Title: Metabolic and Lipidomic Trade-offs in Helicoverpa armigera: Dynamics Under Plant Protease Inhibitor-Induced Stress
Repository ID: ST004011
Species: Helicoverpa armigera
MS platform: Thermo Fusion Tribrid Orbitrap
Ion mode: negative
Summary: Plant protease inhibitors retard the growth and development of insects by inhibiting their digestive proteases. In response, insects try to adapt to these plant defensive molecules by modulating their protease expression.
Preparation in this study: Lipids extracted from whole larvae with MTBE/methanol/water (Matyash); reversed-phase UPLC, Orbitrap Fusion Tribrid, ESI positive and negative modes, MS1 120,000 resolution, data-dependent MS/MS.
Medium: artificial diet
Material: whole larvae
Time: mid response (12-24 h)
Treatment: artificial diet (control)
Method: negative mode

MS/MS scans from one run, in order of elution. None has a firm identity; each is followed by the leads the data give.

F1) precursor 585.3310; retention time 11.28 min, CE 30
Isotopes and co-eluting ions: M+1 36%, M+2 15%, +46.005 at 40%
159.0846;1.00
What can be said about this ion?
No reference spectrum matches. Candidate ion formulas, none certain: C27H53O11S- 0.59.

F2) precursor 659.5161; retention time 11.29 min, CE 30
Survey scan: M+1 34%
659.5138;1.00(C36H72N2O6P- (precursor)) 140.0117;0.42(C2H7NO4P-) 78.9586;0.08(O3P-) 146.1897;0.02 553.2657;0.02 489.5910;0.02 376.6833;0.02 419.1561;0.02 122.9238;0.02 105.9732;0.02
Annotation?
C36H72N2O6P-; most likely C36H73N2O6P as [M-H]-. No structure assigned. (p = 0.82)

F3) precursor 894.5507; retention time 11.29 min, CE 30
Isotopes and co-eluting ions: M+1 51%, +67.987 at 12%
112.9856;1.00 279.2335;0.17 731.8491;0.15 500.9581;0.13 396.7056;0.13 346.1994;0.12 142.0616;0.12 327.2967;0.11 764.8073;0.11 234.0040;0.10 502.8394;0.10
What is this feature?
Ion formula probably C48H81NO12P-. Some main peaks are unassigned, so the spectrum may be mixed.

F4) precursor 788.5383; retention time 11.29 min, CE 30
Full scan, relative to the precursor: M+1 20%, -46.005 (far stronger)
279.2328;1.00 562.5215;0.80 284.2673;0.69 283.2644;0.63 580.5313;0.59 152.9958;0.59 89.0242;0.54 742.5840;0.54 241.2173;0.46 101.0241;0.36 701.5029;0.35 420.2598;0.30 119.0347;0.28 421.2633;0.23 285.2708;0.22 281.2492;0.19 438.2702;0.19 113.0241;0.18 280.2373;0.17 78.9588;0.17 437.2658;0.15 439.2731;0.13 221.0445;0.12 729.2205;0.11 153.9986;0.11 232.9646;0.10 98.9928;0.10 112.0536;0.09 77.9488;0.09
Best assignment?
Ion formula probably C42H77NO10P-. What was isolated is the M+2 isotope of that ion. (p = 0.66)

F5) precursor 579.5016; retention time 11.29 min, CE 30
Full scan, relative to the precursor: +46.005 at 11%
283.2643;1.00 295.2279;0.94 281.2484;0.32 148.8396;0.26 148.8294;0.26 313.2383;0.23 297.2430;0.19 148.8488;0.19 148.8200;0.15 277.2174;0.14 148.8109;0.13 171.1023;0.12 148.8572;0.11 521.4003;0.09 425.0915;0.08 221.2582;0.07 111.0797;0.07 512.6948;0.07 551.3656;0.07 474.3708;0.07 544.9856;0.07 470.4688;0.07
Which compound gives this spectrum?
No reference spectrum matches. Candidate ion formulas, none certain: C36H67O5- 0.60. If C36H67O5-: main product ions: 313.2383 C18H33O4-, 297.2430 C18H33O3-, 295.2279 C18H31O3-, 283.2643 C18H35O2-, 281.2484 C18H33O2-, 277.2174 C18H29O2-, 171.1023 C9H15O3-.

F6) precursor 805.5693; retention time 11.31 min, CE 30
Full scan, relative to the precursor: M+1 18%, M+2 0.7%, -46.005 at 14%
280.2365;1.00 279.2330;0.79(C18H31O2-) 281.2391;0.53 256.2365;0.52 255.2331;0.44(C16H31O2-) 745.5486;0.24(C40H78N2O8P- (loss of C2H4O2)) 257.2395;0.24 282.2415;0.17 258.2416;0.05 224.0687;0.04(C7H15NO5P-) 483.3230;0.04 168.0434;0.04 481.3151;0.04 482.3138;0.03
What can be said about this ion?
Ion formula probably C42H82N2O10P-. Another ion of the same compound would help confirm this. (p = 0.59)

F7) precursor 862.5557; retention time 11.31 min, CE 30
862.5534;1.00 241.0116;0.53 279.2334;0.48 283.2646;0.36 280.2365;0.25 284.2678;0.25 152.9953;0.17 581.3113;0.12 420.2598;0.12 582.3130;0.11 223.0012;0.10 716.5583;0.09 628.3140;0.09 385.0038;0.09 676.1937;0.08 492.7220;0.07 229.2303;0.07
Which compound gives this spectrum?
Probably PI 36:2, C45H83O13P, as [M-H]-. What was isolated is the M+1 isotope of that ion. (p = 0.79)

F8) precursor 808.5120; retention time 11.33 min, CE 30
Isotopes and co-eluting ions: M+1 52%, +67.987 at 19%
279.2330;1.00(C18H31O2-) 281.2487;0.49(C18H33O2-) 277.2174;0.47(C18H29O2-) 283.2644;0.19(C18H35O2-) 740.5222;0.10 478.2935;0.06 140.0115;0.04 480.3086;0.03
Which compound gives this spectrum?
Probably PE 36:3, C41H76NO8P, as [M-H+HCOONa]-. Another ion of the same compound would help confirm this. (p = 0.72)

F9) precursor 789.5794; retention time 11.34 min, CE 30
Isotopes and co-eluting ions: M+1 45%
729.5556;1.00(C40H78N2O7P- (loss of C2H4O2)) 168.0430;0.54(C4H11NO4P-) 78.9589;0.11(O3P-) 563.5225;0.10(C40H67O-) 284.2678;0.05 729.4810;0.04 89.0241;0.04 101.0242;0.04 81.0611;0.03
What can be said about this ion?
Probably SM 36:2;O3, C41H81N2O7P, as [M+HCOO]-. (p = 0.80)

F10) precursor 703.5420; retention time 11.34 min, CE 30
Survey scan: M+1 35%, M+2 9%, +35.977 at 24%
703.5401;1.00(C38H76N2O7P- (precursor)) 140.0117;0.99(C2H7NO4P-) 78.9589;0.20(O3P-) 282.2517;0.06 281.2484;0.06(C18H33O2-) 111.9159;0.03 406.0635;0.03
Best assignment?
Ion formula probably C38H76N2O7P-. Another ion of the same compound would help confirm this. (p = 0.72)

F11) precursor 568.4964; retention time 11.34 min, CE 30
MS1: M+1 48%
522.4890;1.00(C33H64NO3- (loss of CH2O2)) 406.9888;0.26 92.9588;0.23 322.3133;0.23(C21H40NO-) 381.0714;0.23 111.0782;0.21 146.1593;0.21 336.3275;0.21(C22H42NO-) 416.1776;0.19
Annotation?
Ion formula probably C34H66NO5-. Likely class: Sphingolipids. (p = 0.86)

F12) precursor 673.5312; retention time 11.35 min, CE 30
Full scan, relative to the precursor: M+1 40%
673.5295;1.00(C37H74N2O6P- (precursor)) 140.0117;0.43(C2H7NO4P-) 255.2331;0.21(C16H31O2-) 281.2486;0.13(C18H33O2-) 78.9586;0.11(O3P-) 152.9953;0.07(C3H6O5P-) 256.0298;0.03 135.1130;0.03(C5H15N2O2-) 406.0575;0.03 525.5448;0.03 170.0187;0.02
Identity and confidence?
Tentatively the lipid PE-Cer 35:1;O2 (C37H75N2O6P, [M-H]-). (p = 0.65)

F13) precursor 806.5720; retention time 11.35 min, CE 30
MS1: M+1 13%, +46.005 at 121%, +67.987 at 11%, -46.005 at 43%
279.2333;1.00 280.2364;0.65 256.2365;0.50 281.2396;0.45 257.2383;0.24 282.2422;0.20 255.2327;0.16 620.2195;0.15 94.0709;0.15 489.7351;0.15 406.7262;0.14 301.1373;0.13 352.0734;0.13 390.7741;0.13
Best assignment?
Ion formula probably C46H81NO8P-. Another ion of the same compound would help confirm this.

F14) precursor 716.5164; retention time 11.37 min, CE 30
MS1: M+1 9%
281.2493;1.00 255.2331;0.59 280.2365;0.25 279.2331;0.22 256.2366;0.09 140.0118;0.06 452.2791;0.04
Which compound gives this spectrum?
Probably PE 34:2, C39H74NO8P, as [M-H]-. What was isolated is the M+2 isotope of that ion. (p = 0.75)

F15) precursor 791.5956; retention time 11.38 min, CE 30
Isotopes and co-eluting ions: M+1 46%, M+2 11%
731.5713;1.00(C40H80N2O7P- (loss of C2H4O2)) 168.0431;0.43(C4H11NO4P-) 78.9589;0.09(O3P-) 281.2484;0.08(C18H33O2-) 282.2518;0.07 241.2174;0.07(C15H29O2-) 242.2205;0.04
What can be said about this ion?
Tentatively the lipid SM 36:1;O3 (C41H83N2O7P, [M+HCOO]-). (p = 0.66)

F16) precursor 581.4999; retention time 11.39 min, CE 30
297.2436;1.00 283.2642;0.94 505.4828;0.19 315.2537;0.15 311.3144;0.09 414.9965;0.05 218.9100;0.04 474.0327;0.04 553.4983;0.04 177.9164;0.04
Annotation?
Ion formula probably C35H66NO5-. What was isolated is the M+1 isotope of that ion. (p = 0.75)
